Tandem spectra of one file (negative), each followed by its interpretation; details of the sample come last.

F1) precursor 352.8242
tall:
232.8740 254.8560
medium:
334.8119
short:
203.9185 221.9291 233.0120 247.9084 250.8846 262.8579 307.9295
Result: Likely inorganic or metal-containing ion. Energy setting: 35.

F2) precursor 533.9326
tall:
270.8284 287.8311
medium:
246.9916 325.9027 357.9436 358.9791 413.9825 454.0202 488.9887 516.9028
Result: Likely inorganic or metal-containing ion. Energy setting: 35.

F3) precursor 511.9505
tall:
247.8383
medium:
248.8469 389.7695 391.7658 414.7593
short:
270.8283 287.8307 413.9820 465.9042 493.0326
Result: Likely inorganic or metal-containing ion. Energy setting: 35.

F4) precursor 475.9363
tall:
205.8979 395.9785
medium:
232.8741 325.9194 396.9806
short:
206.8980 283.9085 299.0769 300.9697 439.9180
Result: Likely inorganic or metal-containing ion. Energy setting: 35.

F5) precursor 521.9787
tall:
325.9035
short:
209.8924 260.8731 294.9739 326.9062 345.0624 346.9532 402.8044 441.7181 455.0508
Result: Likely inorganic or metal-containing ion. Energy setting: 35.

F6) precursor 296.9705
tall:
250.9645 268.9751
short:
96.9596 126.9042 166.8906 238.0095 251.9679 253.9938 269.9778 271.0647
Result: Likely inorganic or metal-containing ion. Energy setting: 35.

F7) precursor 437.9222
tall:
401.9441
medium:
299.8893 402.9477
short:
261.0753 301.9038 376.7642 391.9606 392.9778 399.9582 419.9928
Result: Likely inorganic or metal-containing ion. Energy setting: 35.

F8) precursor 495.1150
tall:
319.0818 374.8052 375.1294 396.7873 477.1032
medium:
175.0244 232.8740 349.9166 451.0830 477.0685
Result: Ion formula probably C22H23O13-. Much of the strong signal is not assigned to this ion. Energy setting: 35.

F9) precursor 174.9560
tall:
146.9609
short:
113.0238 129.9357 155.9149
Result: Ion formula probably CH5O6P2-. Energy setting: 35.
Peaks:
  146.9609 = H5O5P2- (CO lost)
Chance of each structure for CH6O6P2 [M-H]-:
  Medronic acid, O=P(O)(O)CP(=O)(O)O 35%
  not listed 65%

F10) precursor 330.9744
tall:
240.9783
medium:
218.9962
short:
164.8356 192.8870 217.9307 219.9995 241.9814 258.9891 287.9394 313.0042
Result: Likely inorganic or metal-containing ion. Energy setting: 35.

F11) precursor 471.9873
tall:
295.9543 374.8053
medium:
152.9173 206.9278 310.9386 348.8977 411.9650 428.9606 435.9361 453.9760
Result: Likely inorganic or metal-containing ion. Energy setting: 35.

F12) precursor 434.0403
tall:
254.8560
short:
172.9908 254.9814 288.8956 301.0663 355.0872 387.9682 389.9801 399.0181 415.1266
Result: Likely inorganic or metal-containing ion. Energy setting: 35.

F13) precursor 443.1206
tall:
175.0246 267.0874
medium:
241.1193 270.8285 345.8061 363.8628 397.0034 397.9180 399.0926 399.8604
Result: Ion formula probably C19H23O12-. Much of the strong signal is not assigned to this ion. Energy setting: 35.

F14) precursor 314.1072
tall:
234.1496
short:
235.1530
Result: C14H20NO5S-; most likely C14H21NO5S as [M-H]-. No structure assigned. Class: Organic sulfuric acids and derivatives. Energy setting: 35.
Peaks:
  234.1496 = C14H20NO2- (SO3 lost)
Chance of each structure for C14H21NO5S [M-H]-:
  CNCC1CCCCC1(O)c1cccc(OS(=O)(=O)O)c1 49%
  not listed 51%

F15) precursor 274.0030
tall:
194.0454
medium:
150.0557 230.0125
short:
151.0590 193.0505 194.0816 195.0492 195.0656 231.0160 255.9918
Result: Likely 4-Hydroxyhippuric acid sulfate, O=C(O)CNC(=O)c1cccc(OS(=O)(=O)O)c1 or a close isomer (C9H9NO7S, [M-H]-). Class: Carboxylic acids and derivatives. Energy setting: 35.
Peaks:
  150.0557 = C8H8NO2-
  194.0454 = C9H8NO4- (SO3 lost)
  230.0125 = C8H8NO5S- (CO2 lost)
Chance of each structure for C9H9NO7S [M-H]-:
  4-Hydroxyhippuric acid sulfate, O=C(O)CNC(=O)c1cccc(OS(=O)(=O)O)c1 45%
  not listed 55%

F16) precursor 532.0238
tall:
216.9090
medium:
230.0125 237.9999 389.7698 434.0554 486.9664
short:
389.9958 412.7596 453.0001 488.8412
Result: Likely inorganic or metal-containing ion. Energy setting: 35.

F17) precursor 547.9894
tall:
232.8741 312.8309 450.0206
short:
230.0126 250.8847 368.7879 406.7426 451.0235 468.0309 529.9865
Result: Likely inorganic or metal-containing ion. Energy setting: 35.

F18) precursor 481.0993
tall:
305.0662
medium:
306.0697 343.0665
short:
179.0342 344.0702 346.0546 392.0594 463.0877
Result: C21H21O13-; most likely C21H22O13 as [M-H]-. No structure assigned. Energy setting: 35.
Peaks:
  305.0662 = C15H13O7-
  343.0665 = C14H15O10-

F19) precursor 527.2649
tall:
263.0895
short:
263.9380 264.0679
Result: Ion formula probably C30H39O8-. This scan alone may not settle the call. Much of the strong signal is not assigned to this ion. Energy setting: 35.

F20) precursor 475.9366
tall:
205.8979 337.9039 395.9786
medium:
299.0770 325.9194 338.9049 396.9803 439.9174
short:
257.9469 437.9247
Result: Likely inorganic or metal-containing ion. Energy setting: 35.

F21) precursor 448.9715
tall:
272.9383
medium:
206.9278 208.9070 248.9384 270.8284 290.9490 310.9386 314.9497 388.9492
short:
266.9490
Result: Likely inorganic or metal-containing ion. Energy setting: 35.

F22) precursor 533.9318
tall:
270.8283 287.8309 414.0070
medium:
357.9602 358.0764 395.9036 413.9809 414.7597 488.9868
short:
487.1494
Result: Likely inorganic or metal-containing ion. Energy setting: 35.

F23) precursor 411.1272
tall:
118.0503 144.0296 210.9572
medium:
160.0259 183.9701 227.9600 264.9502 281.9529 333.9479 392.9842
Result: Likely N6-Threonylcarbamoyladenosine, CC(O)C(NC(=O)Nc1ncnc2c1ncn2C1OC(CO)C(O)C1O)C(=O)O or a close isomer (C15H20N6O8, [M-H]-). Class: Purine nucleosides. Energy setting: 35.
Peaks:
  118.0503 = C4H8NO3-
  144.0296 = C5H6NO4-
Chance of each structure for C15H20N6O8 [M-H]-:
  N6-Threonylcarbamoyladenosine, CC(O)C(NC(=O)Nc1ncnc2c1ncn2C1OC(CO)C(O)C1O)C(=O)O 42%
  CC(O)C(NC(=O)Nc1ncnc2c1ncn2C1(CO)OCC(O)C1O)C(=O)O 3%
  not listed 55%

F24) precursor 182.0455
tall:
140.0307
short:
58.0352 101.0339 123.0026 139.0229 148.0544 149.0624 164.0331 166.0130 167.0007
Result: C8H8NO4-; most likely C8H9NO4 as [M-H]-. No structure assigned. Much of the strong signal is not assigned to this ion. Energy setting: 35.

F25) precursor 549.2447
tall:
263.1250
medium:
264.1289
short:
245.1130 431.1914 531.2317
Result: Ion formula probably C30H38NaO8-. This ion alone may not settle the call. Energy setting: 35.

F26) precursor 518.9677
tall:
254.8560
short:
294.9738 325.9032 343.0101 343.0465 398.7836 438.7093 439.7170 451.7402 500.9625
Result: Likely inorganic or metal-containing ion. Energy setting: 35.

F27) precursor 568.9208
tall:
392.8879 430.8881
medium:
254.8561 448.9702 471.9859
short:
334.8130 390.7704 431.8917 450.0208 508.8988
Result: Likely inorganic or metal-containing ion. Energy setting: 35.

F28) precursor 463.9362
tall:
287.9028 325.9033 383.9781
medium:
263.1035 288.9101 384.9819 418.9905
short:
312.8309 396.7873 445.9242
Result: Likely inorganic or metal-containing ion. Energy setting: 35.

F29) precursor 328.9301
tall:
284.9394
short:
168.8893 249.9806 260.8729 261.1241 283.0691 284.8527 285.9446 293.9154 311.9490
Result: Likely inorganic or metal-containing ion. Energy setting: 35.

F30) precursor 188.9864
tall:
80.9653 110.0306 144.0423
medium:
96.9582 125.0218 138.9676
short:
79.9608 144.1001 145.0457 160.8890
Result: C6H5O5S-; most likely C6H6O5S as [M-H]-. No structure assigned. Much of the strong signal is not assigned to this ion. Energy setting: 35.

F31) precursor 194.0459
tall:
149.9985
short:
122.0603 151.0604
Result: Composition C9H8NO4-; not identified further. This ion alone may not settle the call. Much of the strong signal is not assigned to this ion. Energy setting: 35.

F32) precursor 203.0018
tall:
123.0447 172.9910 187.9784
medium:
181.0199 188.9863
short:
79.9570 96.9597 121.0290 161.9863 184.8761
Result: C7H7O5S-; most likely C7H8O5S as [M-H]-. No structure assigned. Energy setting: 35.
Peaks:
  96.9597 = HO4S-
  121.0290 = C7H5O2- (H2O3S lost)
  123.0447 = C7H7O2- (SO3 lost)
  172.9910 = C6H5O4S- (CH2O lost)
  187.9784 = C6H4O5S-•
  188.9863 = C6H5O5S- (CH2 lost)

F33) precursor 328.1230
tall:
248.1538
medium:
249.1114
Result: Composition C15H22NO5S-; not identified further. This scan alone may not settle the call. Much of the strong signal is not assigned to this ion. Energy setting: 35.

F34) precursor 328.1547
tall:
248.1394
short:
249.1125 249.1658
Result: Ion formula probably C19H22NO4-. This scan alone may not settle the call. Energy setting: 35.
